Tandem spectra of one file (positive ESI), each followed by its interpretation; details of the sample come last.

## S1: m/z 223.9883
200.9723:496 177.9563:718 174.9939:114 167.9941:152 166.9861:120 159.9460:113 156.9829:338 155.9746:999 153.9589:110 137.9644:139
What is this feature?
Likely inorganic or metal-containing ion. Eluted at 7.8 min.

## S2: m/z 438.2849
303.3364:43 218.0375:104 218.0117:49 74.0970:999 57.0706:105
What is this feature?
Tentative composition C24H40NO6+. This scan alone may not settle the call. Eluted at 7.7 min.
Assigned peaks: 57.0706: C4H9+; 74.0970: C4H12N+

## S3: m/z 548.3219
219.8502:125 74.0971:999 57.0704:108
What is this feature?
Fragments with one fitting formula: 74.0971 C4H12N+, 57.0704 C4H9+. Formula candidates: C30H46NO8+ (score 0.37, explains 61%). Eluted at 7.8 min.

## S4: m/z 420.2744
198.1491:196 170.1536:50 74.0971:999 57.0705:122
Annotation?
Tentative composition C24H38NO5+. Another ion of the same compound would help confirm this. Eluted at 7.8 min.
Assigned peaks: 57.0705: C4H9+; 74.0971: C4H12N+; 170.1536: C10H20NO+; 198.1491: C11H20NO2+

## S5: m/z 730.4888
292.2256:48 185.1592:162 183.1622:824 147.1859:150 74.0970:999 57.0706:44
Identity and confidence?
Fragments with one fitting formula: 74.0970 C4H12N+. Formula candidates: C42H68NO9+ (score 0.50, explains 60%). Eluted at 7.8 min.

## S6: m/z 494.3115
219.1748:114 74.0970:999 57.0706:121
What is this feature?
Tentative composition C27H44NO7+. Another ion of the same compound would help confirm this. Eluted at 7.8 min.
Assigned peaks: 57.0706: C4H9+; 74.0970: C4H12N+; 219.1748: C15H23O+

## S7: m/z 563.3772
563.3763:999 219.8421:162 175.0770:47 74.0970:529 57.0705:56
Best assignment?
Ion formula C27H56NaO10+; adduct and structure open. Another ion of the same compound would help confirm this. Eluted at 7.7 min.

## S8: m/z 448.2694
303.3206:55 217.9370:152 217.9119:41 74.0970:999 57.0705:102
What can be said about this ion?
Fragments with one fitting formula: 74.0970 C4H12N+. Formula candidates: C25H38NO6+ (score 0.32, explains 42%). Eluted at 7.8 min.

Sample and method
Source given for the study: environmental samples
Instrument: Q Exactive
Sample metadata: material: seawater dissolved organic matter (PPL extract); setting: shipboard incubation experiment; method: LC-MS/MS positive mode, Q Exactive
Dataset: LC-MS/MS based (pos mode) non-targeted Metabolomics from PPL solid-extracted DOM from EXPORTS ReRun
